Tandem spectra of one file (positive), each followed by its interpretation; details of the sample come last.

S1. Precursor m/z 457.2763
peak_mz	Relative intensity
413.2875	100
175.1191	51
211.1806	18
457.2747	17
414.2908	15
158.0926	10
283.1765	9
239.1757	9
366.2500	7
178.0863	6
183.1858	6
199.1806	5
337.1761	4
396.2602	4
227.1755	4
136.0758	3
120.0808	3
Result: Precursor loses CO2 to 413.2875. Fragments with one fitting formula: 158.0926 C6H12N3O2+. Formula candidates: C20H37N6O6+ (score 0.27, explains 94%). Eluted at 2.6 min.

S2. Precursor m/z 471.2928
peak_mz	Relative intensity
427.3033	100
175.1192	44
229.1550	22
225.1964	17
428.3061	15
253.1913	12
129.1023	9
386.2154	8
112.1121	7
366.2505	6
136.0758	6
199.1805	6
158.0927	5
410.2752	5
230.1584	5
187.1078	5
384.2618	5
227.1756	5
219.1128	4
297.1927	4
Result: Precursor loses CO2 to 427.3033. Fragments with one fitting formula: 158.0927 C6H12N3O2+, 136.0758 C8H10NO+, 129.1023 C6H13N2O+, 112.1121 C7H14N+. Formula candidates: C21H39N6O6+ (score 0.16, explains 91%). Eluted at 2.4 min.

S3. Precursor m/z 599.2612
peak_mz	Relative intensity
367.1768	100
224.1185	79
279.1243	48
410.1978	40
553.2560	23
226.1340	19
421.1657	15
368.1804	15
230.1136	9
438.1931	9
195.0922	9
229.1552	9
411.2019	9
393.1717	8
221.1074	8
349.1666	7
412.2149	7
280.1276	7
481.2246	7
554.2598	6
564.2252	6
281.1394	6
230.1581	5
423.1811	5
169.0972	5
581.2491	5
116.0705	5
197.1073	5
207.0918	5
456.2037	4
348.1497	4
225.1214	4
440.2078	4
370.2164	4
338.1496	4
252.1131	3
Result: Likely formula C32H34N6O6 ([M+H]+, ion C32H35N6O6+). Confidence 0.82. Eluted at 2.6 min.
Assigned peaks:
116.0705: C5H10NO2+
169.0972: C8H13N2O2+
195.0922: C13H11N2+
197.1073: C13H13N2+
207.0918: C14H11N2+
221.1074: C15H13N2+
224.1185: C14H14N3+
226.1340: C14H16N3+
229.1552: C11H21N2O3+
230.1136: C9H16N3O4+
279.1243: C16H15N4O+
338.1496: C19H20N3O3+
348.1497: C24H18N3+
349.1666: C20H21N4O2+
367.1768: C20H23N4O3+
370.2164: C26H28NO+
393.1717: C25H21N4O+
456.2037: C26H26N5O3+ loss of C6H9NO3
481.2246: C29H29N4O3+ loss of C3H6N2O3
553.2560: C31H33N6O4+ loss of CH2O2
564.2252: C32H30N5O5+ loss of H2O + NH3
581.2491: C32H33N6O5+ loss of H2O

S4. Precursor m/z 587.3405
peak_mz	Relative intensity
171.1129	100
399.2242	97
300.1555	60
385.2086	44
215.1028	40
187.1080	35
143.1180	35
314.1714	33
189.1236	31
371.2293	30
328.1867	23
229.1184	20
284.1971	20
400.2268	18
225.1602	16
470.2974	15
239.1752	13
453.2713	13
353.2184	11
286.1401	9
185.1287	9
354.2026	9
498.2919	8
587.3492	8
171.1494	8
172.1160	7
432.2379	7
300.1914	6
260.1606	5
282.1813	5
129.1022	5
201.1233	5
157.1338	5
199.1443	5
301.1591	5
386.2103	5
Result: Ion formula probably C26H47N6O9+. Confidence 0.88. Eluted at 2.6 min.
Assigned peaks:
129.1022: C6H13N2O+
143.1180: C7H15N2O+
157.1338: C8H17N2O+
171.1129: C8H15N2O2+
171.1494: C9H19N2O+
185.1287: C9H17N2O2+
187.1080: C8H15N2O3+
189.1236: C8H17N2O3+
199.1443: C10H19N2O2+
201.1233: C9H17N2O3+
215.1028: C9H15N2O4+
225.1602: C12H21N2O2+
229.1184: C10H17N2O4+
239.1752: C13H23N2O2+
260.1606: C11H22N3O4+
282.1813: C14H24N3O3+
284.1971: C14H26N3O3+
286.1401: C12H20N3O5+
300.1555: C13H22N3O5+
300.1914: C14H26N3O4+
314.1714: C14H24N3O5+
328.1867: C15H26N3O5+
354.2026: C17H28N3O5+
385.2086: C17H29N4O6+
399.2242: C18H31N4O6+ loss of C8H16N2O3
453.2713: C22H37N4O6+ loss of C4H10N2O3
470.2974: C22H40N5O6+ loss of C4H7NO3
498.2919: C23H40N5O7+ loss of C3H7NO2
Chance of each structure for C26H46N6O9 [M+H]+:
CC(NC(=O)C(NC(=O)C(C)NC(=O)C(NC(=O)C(NC(=O)C(N)CCC(=O)O)C(C)C)C(C)C)C(C)C)C(=O)O: 5%
CCC(C)C(NC(=O)CN)C(=O)NC(CCCCNC(=O)CCC(=O)O)C(=O)NC(C(=O)NC(C)C(=O)O)C(C)C (in silico): 5%
CC(C)CC(NC(=O)CN)C(=O)NC(CCCCNC(=O)CCC(=O)O)C(=O)NC(C(=O)NC(C)C(=O)O)C(C)C (in silico): 5%
none of these: 85%

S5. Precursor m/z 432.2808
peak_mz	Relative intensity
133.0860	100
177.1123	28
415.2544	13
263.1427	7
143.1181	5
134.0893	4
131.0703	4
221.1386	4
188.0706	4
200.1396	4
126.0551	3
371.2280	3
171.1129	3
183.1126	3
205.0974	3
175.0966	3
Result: Likely Nonaethylene glycol, OCCOCCOCCOCCOCCOCCOCCOCCOCCO (C18H38O10, [M+NH4]+). Confidence 0.88. Eluted at 2.4 min.
Assigned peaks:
133.0860: C6H13O3+
177.1123: C8H17O4+
415.2544: C18H39O10+ loss of NH3
Chance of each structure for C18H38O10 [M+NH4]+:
Nonaethylene glycol, OCCOCCOCCOCCOCCOCCOCCOCCOCCO: 88%
none of these: 12%

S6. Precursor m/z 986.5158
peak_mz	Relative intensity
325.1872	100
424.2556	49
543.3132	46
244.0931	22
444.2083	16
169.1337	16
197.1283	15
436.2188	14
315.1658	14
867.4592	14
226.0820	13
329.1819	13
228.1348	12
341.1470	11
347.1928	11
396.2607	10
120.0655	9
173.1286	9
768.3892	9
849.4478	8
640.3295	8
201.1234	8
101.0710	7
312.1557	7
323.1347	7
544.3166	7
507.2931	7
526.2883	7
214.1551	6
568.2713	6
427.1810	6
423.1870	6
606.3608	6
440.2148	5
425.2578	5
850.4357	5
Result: Fragments with one fitting formula: 173.1286 C8H17N2O2+, 169.1337 C9H17N2O+, 120.0655 C4H10NO3+, 101.0710 C4H9N2O+. Eluted at 2.5 min.

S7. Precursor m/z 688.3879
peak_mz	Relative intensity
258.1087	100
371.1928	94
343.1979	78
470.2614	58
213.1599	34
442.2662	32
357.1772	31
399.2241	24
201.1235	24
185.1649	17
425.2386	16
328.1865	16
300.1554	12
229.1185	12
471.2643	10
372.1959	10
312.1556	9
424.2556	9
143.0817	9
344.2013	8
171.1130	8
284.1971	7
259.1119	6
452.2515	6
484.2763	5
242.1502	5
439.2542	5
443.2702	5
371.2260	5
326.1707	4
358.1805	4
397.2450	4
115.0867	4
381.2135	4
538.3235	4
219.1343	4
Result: Ion formula probably C30H54N7O11+. Confidence 0.53. Eluted at 2.6 min.
Assigned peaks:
143.0817: C6H11N2O2+
171.1130: C8H15N2O2+
185.1649: C10H21N2O+
201.1235: C9H17N2O3+
213.1599: C11H21N2O2+
229.1185: C10H17N2O4+
242.1502: C11H20N3O3+
258.1087: C10H16N3O5+
284.1971: C14H26N3O3+
300.1554: C13H22N3O5+
312.1556: C14H22N3O5+
326.1707: C15H24N3O5+
328.1865: C15H26N3O5+
371.2260: C12H31N6O7+
452.2515: C21H34N5O6+

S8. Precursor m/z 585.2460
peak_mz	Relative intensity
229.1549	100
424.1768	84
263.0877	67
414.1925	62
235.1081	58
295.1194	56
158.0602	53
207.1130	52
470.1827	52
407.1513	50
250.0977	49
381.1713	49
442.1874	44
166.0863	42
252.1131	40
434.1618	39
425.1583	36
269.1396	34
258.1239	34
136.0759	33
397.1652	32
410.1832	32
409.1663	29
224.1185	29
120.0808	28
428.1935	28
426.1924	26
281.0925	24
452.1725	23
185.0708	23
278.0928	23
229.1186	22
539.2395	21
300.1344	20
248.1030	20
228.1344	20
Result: Likely formula C31H32N6O6 ([M+H]+, ion C31H33N6O6+). Confidence 0.82. Eluted at 2.4 min.
Assigned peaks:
120.0808: C8H10N+
136.0759: C8H10NO+
158.0602: C10H8NO+
166.0863: C9H12NO2+
185.0708: C11H9N2O+
207.1130: C11H15N2O2+
224.1185: C14H14N3+
228.1344: C10H18N3O3+
229.1186: C10H17N2O4+
229.1549: C11H21N2O3+
235.1081: C12H15N2O3+
248.1030: C12H14N3O3+
250.0977: C15H12N3O+
252.1131: C15H14N3O+
258.1239: C14H16N3O2+
278.0928: C16H12N3O2+
281.0925: C16H13N2O3+
295.1194: C16H15N4O2+
300.1344: C16H18N3O3+
407.1513: C25H19N4O2+ loss of C6H14N2O4
410.1832: C21H24N5O4+ loss of C10H9NO2
425.1583: C20H21N6O5+ loss of C11H12O
428.1935: C21H26N5O5+ loss of C10H7NO
442.1874: C25H24N5O3+ loss of C6H9NO3
452.1725: C26H22N5O3+ loss of C5H11NO3
470.1827: C26H24N5O4+ loss of C5H9NO2
539.2395: C30H31N6O4+ loss of CH2O2

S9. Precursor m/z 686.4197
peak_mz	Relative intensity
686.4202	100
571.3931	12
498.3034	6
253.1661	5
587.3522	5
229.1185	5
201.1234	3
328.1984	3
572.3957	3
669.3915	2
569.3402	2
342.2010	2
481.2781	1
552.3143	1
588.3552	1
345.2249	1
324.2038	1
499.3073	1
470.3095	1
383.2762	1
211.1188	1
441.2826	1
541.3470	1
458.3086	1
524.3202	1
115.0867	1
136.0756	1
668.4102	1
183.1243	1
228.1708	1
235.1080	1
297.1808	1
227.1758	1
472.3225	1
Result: Fragments with one fitting formula: 136.0756 C8H10NO+, 115.0867 C5H11N2O+. Formula candidates: C30H56N9O9+ (score 0.20, explains 91%). Eluted at 2.5 min.

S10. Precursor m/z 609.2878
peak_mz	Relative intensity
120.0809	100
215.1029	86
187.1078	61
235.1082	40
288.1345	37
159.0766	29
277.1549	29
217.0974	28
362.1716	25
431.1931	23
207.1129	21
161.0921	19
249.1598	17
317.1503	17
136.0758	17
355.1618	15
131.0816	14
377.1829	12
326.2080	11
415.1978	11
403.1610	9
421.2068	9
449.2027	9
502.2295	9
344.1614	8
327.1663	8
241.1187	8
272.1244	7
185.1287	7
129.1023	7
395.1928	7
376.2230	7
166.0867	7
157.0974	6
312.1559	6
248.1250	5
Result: Fragments with one fitting formula: 166.0867 C9H12NO2+, 161.0921 C6H13N2O3+, 159.0766 C6H11N2O3+, 157.0974 C7H13N2O2+, 136.0758 C8H10NO+, 131.0816 C5H11N2O2+, 129.1023 C6H13N2O+, 120.0809 C8H10N+. Commonly read as 136.0758 (tyrosine immonium), 120.0809 (phenylalanine immonium), though other structures fit. Formula candidates: C27H41N6O10+ (score 0.18, explains 100%). Eluted at 2.6 min.

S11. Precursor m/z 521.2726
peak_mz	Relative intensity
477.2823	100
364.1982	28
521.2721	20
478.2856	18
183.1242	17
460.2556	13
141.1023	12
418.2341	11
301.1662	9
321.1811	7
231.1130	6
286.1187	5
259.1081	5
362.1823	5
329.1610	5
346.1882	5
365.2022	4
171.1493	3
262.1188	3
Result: Ion formula probably C24H37N6O7+. Confidence 0.60. Eluted at 2.5 min.
Assigned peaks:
141.1023: C7H13N2O+
183.1242: C8H15N4O+
231.1130: C13H15N2O2+
259.1081: C14H15N2O3+
286.1187: C15H16N3O3+
301.1662: C16H21N4O2+
321.1811: C17H25N2O4+
346.1882: C17H24N5O3+ loss of C7H13NO4
362.1823: C17H24N5O4+ loss of C7H13NO3
364.1982: C17H26N5O4+ loss of C7H11NO3
418.2341: C22H32N3O5+ loss of C2H5N3O2
460.2556: C23H34N5O5+ loss of CH3NO2
477.2823: C23H37N6O5+ loss of CO2
521.2721: precursor

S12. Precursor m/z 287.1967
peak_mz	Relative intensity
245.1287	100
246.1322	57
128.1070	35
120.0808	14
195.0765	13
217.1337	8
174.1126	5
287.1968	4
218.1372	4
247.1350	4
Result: Likely formula C14H26N2O4 ([M+H]+, ion C14H27N2O4+). Some main peaks are unassigned, so the spectrum may be mixed. Eluted at 2.6 min.

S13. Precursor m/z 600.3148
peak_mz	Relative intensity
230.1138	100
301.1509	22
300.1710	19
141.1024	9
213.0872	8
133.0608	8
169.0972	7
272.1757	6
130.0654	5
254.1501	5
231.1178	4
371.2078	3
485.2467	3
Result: Ion formula probably C27H43N7NaO7+. Another ion of the same compound would help confirm this. Confidence 0.82. Eluted at 2.5 min.
Assigned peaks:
130.0654: C9H8N+
133.0608: C4H9N2O3+
141.1024: C7H13N2O+
169.0972: C8H13N2O2+
213.0872: C9H13N2O4+
230.1138: C9H16N3O4+
254.1501: C12H20N3O3+
272.1757: C16H22N3O+
300.1710: C17H22N3O2+
301.1509: C12H21N4O5+

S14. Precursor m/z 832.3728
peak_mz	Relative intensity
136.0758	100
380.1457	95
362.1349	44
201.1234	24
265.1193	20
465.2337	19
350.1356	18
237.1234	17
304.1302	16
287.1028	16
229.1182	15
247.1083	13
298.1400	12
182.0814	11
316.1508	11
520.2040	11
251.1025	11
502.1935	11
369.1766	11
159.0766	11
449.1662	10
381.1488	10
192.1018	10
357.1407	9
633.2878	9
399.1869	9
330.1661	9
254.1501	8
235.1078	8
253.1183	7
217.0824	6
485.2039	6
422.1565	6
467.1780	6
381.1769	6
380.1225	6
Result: Fragments with one fitting formula: 159.0766 C6H11N2O3+, 136.0758 C8H10NO+. Commonly read as 136.0758 (tyrosine immonium), though other structures fit. Eluted at 2.6 min.

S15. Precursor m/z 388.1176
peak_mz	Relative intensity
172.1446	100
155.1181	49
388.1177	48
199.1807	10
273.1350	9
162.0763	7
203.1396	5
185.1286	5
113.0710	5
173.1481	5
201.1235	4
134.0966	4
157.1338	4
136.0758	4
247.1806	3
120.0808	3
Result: Fragments with one fitting formula: 172.1446 C8H18N3O+, 162.0763 C6H12NO4+, 155.1181 C8H15N2O+. Eluted at 2.4 min.

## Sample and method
Organism: Mitsuaria sp. BK045
Instrument: Q Exactive
Extract: methanol-water (1:1)
Medium: R2A
Method: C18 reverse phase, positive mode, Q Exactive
Strain: Mitsuaria sp. BK045
Material: culture supernatant
Data set: Populus trees 153 microbial isolates
MassIVE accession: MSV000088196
